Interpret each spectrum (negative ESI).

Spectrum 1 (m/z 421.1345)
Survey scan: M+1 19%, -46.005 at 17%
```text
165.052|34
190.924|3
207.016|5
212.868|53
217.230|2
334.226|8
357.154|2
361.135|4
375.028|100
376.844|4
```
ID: Tentative composition C17H25O12-. This scan alone may not settle the call. Much of the strong signal is not assigned to this ion. RT 1431 s. Collision energy 35.

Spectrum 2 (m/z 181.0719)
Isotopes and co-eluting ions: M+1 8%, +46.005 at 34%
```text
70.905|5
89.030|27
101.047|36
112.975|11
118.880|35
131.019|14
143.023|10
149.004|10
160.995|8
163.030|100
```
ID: Tentative composition C6H13O6-. This scan alone may not settle the call. Much of the strong signal is not assigned to this ion. RT 1307 s. Collision energy 35.

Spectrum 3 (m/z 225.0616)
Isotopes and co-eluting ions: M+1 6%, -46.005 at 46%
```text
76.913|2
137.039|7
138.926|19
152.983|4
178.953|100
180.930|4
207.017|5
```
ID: Tentative composition C7H13O8-. Much of the strong signal is not assigned to this ion. RT 1422 s. Collision energy 35.

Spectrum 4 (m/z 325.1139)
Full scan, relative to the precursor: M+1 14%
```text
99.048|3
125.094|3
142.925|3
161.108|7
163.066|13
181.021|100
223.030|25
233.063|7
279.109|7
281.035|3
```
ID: Tentative composition C12H21O10-. This scan alone may not settle the call. RT 1494 s. Collision energy 35.

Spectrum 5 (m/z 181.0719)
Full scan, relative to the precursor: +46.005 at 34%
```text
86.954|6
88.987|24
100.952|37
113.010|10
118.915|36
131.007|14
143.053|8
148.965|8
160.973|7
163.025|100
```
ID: Tentative composition C6H13O6-. This scan alone may not settle the call. Much of the strong signal is not assigned to this ion. RT 1506 s. Collision energy 35.

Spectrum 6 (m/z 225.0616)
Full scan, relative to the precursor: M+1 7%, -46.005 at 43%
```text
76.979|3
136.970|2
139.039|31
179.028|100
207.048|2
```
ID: Tentative composition C7H13O8-. Much of the strong signal is not assigned to this ion. RT 1322 s. Collision energy 35.

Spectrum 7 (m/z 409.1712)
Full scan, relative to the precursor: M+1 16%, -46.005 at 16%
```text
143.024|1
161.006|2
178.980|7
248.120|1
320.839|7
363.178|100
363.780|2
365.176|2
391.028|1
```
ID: Tentative composition C17H29O11-. This scan alone may not settle the call. Much of the strong signal is not assigned to this ion. RT 1482 s. Collision energy 35.

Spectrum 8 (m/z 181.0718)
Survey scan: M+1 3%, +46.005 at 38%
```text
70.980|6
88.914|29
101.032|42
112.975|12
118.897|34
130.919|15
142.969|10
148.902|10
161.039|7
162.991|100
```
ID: Tentative composition C6H13O6-. Much of the strong signal is not assigned to this ion. RT 1348 s. Collision energy 35.

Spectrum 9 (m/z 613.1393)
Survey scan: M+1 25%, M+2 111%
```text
210.115|7
254.137|16 "C8H20N3O6-"
272.073|75
288.187|6
304.177|13 "C14H26NO6-"
306.148|100 "C13H25NO5P-"
308.094|99 "C6H18N3O11-"
340.044|79
484.230|45
595.215|40
```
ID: Likely CMP-N-acetyl-beta-neuraminate, CC(=O)NC1C(O)CC(OP(=O)(O)OCC2OC(n3ccc(N)nc3=O)C(O)C2O)(C(=O)O)OC1C(O)C(O)CO (C20H31N4O16P, [M-H]-). Estimated probability 0.79. RT 1405 s. Collision energy 35.
Candidates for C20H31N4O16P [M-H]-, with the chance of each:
CMP-N-acetyl-beta-neuraminate, CC(=O)NC1C(O)CC(OP(=O)(O)OCC2OC(n3ccc(N)nc3=O)C(O)C2O)(C(=O)O)OC1C(O)C(O)CO (0.79)
something else (0.21)

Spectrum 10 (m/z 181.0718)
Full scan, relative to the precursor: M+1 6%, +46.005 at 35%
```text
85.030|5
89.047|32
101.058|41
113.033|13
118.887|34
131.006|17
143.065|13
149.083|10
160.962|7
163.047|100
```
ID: Tentative composition C6H13O6-. Much of the strong signal is not assigned to this ion. RT 1370 s. Collision energy 35.

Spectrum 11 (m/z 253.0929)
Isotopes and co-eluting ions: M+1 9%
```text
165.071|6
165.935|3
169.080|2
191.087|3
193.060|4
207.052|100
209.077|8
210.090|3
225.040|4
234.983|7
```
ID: Tentative composition C9H17O8-. RT 1406 s. Collision energy 35.

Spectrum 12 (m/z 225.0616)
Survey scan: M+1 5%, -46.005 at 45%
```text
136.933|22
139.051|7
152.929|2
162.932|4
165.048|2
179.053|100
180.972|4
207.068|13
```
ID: Tentative composition C7H13O8-. This scan alone may not settle the call. RT 1525 s. Collision energy 35.

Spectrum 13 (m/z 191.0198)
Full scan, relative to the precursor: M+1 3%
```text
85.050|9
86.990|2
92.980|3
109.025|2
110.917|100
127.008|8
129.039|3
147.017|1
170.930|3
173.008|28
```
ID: Reads as inorganic or metal-containing ion. This scan alone may not settle the call. Estimated probability 0.78. RT 1291 s. Collision energy 35.

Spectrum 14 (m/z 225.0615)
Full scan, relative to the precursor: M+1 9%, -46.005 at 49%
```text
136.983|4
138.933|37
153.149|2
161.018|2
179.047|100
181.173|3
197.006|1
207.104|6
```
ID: Tentative composition C7H13O8-. This scan alone may not settle the call. Much of the strong signal is not assigned to this ion. RT 1379 s. Collision energy 35.

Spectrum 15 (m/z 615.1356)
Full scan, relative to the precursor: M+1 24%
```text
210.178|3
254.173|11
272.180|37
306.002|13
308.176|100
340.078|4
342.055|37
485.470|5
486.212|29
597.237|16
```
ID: Tentative composition C20H30N4O16P-. The selected precursor is its M+2 isotope peak. RT 1421 s. Collision energy 35.

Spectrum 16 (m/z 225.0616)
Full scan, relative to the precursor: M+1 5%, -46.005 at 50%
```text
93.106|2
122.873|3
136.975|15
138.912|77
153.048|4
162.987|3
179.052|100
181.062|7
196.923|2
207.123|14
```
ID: Tentative composition C7H13O8-. Much of the strong signal is not assigned to this ion. RT 1479 s. Collision energy 35.

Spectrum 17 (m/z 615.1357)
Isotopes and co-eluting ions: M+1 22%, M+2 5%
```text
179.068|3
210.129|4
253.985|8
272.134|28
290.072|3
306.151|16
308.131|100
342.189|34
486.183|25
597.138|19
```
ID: Tentatively CMP-N-acetyl-beta-neuraminate, CC(=O)NC1C(O)CC(OP(=O)(O)OCC2OC(n3ccc(N)nc3=O)C(O)C2O)(C(=O)O)OC1C(O)C(O)CO (C20H31N4O16P, [M-H]-). The selected precursor is its M+2 isotope peak. Estimated probability 0.63. RT 1401 s. Collision energy 35.

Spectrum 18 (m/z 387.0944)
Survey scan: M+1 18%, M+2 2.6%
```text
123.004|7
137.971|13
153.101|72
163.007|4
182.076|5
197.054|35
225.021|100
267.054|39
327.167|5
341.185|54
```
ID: Tentative composition C16H19O11-. This scan alone may not settle the call. Much of the strong signal is not assigned to this ion. RT 1396 s. Collision energy 35.

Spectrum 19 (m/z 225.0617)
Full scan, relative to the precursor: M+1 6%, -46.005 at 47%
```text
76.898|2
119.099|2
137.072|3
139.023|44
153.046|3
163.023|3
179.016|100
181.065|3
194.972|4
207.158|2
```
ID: Tentative composition C7H13O8-. This ion alone may not settle the call. Much of the strong signal is not assigned to this ion. RT 1349 s. Collision energy 35.

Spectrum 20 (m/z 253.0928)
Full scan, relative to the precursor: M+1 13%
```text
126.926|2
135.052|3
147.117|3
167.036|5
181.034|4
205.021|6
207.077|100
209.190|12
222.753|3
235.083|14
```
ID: Tentative composition C9H17O8-. Much of the strong signal is not assigned to this ion. RT 1383 s. Collision energy 35.

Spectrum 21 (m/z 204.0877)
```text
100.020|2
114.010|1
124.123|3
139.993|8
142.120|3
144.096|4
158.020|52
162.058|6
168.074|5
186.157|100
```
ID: Tentative composition C8H14NO5-. This scan alone may not settle the call. Much of the strong signal is not assigned to this ion. RT 1349 s. Collision energy 35.

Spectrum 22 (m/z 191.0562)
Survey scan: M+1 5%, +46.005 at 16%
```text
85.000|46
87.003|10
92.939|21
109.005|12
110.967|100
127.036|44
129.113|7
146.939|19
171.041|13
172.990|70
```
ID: Tentative composition C7H11O6-. This scan alone may not settle the call. Much of the strong signal is not assigned to this ion. RT 1371 s. Collision energy 35.

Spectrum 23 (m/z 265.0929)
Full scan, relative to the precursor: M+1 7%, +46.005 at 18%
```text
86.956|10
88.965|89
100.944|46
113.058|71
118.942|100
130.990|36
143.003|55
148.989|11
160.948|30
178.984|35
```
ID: Tentative composition C10H17O8-. This ion alone may not settle the call. Much of the strong signal is not assigned to this ion. RT 1489 s. Collision energy 35.

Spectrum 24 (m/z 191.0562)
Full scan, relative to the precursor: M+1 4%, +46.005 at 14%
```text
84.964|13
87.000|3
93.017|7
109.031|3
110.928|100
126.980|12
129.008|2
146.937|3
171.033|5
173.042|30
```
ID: Tentative composition C7H11O6-. Much of the strong signal is not assigned to this ion. RT 1299 s. Collision energy 35.

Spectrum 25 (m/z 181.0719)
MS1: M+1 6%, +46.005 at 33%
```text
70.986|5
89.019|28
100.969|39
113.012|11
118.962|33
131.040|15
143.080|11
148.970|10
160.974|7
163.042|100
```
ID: Tentative composition C6H13O6-. Much of the strong signal is not assigned to this ion. RT 1402 s. Collision energy 35.

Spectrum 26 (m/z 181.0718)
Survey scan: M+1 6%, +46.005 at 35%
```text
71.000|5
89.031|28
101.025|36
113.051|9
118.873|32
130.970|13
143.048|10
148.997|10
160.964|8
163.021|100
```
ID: Tentative composition C6H13O6-. Much of the strong signal is not assigned to this ion. RT 1286 s. Collision energy 35.

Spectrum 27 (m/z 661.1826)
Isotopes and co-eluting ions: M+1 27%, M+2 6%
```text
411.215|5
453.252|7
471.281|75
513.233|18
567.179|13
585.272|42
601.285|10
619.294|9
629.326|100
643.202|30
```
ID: Tentative composition C22H36F3O19-. This ion alone may not settle the call. Much of the strong signal is not assigned to this ion. RT 1504 s. Collision energy 35.

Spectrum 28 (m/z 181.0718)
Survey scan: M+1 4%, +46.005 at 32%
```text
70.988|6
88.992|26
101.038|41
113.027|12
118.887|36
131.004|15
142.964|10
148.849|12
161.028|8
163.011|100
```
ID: Tentative composition C6H13O6-. Much of the strong signal is not assigned to this ion. RT 1440 s. Collision energy 35.

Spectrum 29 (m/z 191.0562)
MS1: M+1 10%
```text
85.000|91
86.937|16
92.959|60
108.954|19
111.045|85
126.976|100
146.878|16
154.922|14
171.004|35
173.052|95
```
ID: Tentative composition C7H11O6-. Much of the strong signal is not assigned to this ion. RT 1349 s. Collision energy 35.

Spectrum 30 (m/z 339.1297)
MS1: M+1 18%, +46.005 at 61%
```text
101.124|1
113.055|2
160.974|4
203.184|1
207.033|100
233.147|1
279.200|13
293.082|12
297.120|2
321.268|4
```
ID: Tentative composition C13H23O10-. This scan alone may not settle the call. Much of the strong signal is not assigned to this ion. RT 1391 s. Collision energy 35.

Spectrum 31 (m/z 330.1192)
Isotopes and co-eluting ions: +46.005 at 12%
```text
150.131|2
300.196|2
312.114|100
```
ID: Tentative composition C14H20NO8-. Much of the strong signal is not assigned to this ion. RT 1327 s. Collision energy 35.

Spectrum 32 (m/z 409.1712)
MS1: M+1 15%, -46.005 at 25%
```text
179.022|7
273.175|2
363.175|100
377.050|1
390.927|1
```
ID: The ion is C17H29O11-. This scan alone may not settle the call. Much of the strong signal is not assigned to this ion. RT 1520 s. Collision energy 35.

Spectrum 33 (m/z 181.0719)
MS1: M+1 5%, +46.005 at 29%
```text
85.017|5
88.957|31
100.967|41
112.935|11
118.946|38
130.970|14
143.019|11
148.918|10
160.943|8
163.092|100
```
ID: Tentative composition C6H13O6-. Much of the strong signal is not assigned to this ion. RT 1464 s. Collision energy 35.

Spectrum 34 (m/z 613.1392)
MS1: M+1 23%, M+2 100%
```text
179.124|7
254.141|30
272.121|66
288.011|9 "C8H6N3O9-"
304.197|13
306.141|100
308.046|89
340.155|64
484.058|58
595.148|24
```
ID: Tentative composition C20H30N4O16P-. This scan alone may not settle the call. Estimated probability 0.87. RT 1426 s. Collision energy 35.

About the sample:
Listed for the study as a whole: Petroselinum crispum, blank sample
Acquired on: LTQ-FT (Thermo Fisher Scientific)
Run details: treatment: greenhouse grown, 34S labeled; cultivar: Paramount; tissue: shoot; organism: Petroselinum crispum
Study: LC-MS analysis of parsley
